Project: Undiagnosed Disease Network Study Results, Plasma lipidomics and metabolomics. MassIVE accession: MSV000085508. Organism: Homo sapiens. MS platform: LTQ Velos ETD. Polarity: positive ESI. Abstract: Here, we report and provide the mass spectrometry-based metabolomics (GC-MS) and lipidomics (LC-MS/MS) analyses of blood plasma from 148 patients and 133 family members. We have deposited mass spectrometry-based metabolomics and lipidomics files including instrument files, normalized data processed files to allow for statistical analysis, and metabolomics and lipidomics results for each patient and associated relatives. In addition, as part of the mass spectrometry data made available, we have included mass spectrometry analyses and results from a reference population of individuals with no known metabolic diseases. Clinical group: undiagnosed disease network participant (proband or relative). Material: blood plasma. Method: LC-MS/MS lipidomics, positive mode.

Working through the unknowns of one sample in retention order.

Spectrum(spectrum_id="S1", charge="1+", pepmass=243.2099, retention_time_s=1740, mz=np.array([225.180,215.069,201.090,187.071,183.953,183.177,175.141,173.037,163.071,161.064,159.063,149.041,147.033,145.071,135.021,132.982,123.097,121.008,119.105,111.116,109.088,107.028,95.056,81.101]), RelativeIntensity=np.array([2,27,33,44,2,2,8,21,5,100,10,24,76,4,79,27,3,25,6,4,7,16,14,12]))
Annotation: The ion is C18H27+. This scan alone may not settle the call. Some main peaks are unassigned, so the spectrum may be mixed.

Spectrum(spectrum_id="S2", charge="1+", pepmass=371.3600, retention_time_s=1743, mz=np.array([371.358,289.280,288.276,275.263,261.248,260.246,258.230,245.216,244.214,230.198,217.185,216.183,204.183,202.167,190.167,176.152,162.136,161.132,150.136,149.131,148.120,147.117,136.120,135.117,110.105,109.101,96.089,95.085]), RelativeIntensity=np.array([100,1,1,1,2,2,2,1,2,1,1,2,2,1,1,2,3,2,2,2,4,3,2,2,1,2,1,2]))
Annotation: Low-mass fragments fit 161.132 C12H17+, 147.117 C11H15+, 135.117 C10H15+, 109.101 C8H13+, 95.085 C7H11+. No confident formula. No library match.

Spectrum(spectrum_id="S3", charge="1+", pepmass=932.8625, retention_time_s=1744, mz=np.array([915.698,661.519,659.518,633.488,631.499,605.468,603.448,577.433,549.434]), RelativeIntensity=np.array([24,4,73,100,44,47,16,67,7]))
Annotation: Ion formula probably C59H114NO6+. Some main peaks are unassigned, so the spectrum may be mixed.

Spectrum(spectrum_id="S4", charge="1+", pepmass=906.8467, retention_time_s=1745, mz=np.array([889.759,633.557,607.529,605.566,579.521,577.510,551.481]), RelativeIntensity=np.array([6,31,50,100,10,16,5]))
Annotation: Ion formula probably C57H112NO6+.

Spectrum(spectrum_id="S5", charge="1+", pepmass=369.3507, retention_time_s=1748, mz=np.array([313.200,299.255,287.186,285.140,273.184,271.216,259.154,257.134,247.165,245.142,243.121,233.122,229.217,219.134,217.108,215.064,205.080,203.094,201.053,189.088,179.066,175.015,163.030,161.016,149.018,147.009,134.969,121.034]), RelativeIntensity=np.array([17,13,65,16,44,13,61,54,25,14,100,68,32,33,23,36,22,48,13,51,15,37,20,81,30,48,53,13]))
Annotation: The ion is C27H45+. This scan alone may not settle the call. Some main peaks are unassigned, so the spectrum may be mixed.

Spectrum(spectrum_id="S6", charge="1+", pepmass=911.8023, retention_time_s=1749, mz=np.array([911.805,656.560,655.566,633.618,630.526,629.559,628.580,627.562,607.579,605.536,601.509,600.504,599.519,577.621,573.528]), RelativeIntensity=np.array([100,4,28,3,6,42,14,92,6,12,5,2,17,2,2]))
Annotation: The ion is C57H108NaO6+. This scan alone may not settle the call.

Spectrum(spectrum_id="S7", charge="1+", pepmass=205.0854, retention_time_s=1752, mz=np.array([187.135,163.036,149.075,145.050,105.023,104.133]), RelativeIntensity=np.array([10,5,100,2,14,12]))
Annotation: Ion formula probably C12H13O3+. This scan alone may not settle the call. Some main peaks are unassigned, so the spectrum may be mixed.

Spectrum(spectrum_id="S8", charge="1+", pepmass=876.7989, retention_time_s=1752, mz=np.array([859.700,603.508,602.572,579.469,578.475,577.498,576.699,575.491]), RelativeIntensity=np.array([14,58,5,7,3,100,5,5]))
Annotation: Ion formula probably C55H106NO6+. Some main peaks are unassigned, so the spectrum may be mixed.

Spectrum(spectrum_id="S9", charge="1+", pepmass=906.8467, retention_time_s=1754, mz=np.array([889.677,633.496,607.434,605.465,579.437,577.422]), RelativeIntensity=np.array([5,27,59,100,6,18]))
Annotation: Ion formula probably C57H112NO6+. Some main peaks are unassigned, so the spectrum may be mixed.

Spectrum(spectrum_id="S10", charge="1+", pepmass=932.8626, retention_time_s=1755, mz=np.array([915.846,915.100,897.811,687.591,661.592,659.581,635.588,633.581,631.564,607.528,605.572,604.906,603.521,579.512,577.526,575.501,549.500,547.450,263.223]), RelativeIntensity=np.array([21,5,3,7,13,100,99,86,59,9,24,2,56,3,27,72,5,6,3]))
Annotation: Peaks explained: 633.581 C41H77O4+, 631.564 C41H75O4+, 607.528 C38H71O5+, 575.501 C37H67O4+. The ion is C59H114NO6+. (p = 0.95)

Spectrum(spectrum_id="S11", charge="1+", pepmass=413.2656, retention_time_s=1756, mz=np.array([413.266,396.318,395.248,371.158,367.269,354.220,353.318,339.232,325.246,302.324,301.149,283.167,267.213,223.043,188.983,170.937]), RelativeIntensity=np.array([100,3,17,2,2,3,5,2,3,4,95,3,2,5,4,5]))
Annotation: Ion formula probably C24H38NaO4+. This scan alone may not settle the call.

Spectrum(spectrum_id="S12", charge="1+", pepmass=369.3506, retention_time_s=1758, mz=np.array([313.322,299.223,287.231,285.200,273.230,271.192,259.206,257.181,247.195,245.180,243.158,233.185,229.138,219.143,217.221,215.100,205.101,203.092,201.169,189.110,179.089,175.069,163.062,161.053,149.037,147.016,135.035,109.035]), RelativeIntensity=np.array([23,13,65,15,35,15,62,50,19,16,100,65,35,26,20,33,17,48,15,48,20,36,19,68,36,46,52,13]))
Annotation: The ion is C27H45+. This scan alone may not settle the call. Some main peaks are unassigned, so the spectrum may be mixed.

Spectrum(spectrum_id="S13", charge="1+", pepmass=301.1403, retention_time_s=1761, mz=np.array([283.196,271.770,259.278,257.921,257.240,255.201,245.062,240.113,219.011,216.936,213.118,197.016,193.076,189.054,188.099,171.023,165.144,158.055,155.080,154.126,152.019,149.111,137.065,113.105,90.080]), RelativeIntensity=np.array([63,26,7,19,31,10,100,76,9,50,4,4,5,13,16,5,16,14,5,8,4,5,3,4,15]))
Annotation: Ion formula probably C16H22NaO4+. This scan alone may not settle the call.

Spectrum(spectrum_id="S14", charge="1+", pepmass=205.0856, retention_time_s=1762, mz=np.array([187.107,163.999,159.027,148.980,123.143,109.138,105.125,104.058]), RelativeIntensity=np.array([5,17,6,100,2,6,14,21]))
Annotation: Ion formula probably C12H13O3+. This scan alone may not settle the call. Some main peaks are unassigned, so the spectrum may be mixed.

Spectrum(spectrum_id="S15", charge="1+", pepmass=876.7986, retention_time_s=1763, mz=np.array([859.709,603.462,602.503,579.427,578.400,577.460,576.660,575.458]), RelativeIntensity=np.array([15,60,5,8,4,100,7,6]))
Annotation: Ion formula probably C55H106NO6+. This scan alone may not settle the call. Some main peaks are unassigned, so the spectrum may be mixed.

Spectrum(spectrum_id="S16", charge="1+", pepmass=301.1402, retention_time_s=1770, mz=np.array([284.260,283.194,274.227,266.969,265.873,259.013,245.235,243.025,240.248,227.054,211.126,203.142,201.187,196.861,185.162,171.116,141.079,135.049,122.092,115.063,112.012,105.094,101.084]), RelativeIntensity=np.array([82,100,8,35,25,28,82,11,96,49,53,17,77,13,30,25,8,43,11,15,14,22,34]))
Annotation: Ion formula probably C16H22NaO4+. This scan alone may not settle the call.

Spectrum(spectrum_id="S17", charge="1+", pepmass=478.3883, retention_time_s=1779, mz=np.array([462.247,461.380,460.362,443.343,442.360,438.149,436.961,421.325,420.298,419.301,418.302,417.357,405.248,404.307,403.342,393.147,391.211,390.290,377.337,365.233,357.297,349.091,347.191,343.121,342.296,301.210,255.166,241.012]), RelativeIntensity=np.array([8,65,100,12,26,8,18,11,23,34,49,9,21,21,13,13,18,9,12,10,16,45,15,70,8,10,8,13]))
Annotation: Ion formula probably C29H52NO4+. Some main peaks are unassigned, so the spectrum may be mixed.

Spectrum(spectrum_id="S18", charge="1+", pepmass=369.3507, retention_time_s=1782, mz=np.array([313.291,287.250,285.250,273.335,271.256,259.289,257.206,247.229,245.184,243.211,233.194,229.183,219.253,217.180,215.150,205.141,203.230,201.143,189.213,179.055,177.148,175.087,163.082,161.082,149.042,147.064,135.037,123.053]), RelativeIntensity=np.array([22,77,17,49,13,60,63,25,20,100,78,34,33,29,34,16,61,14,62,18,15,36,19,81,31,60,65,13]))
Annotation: Ion formula probably C27H45+. Some main peaks are unassigned, so the spectrum may be mixed.

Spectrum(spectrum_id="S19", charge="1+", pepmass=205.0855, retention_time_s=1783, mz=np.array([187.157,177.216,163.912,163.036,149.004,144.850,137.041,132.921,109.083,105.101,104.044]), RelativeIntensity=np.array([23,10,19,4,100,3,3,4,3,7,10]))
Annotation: Ion formula probably C12H13O3+. This scan alone may not settle the call. Some main peaks are unassigned, so the spectrum may be mixed.
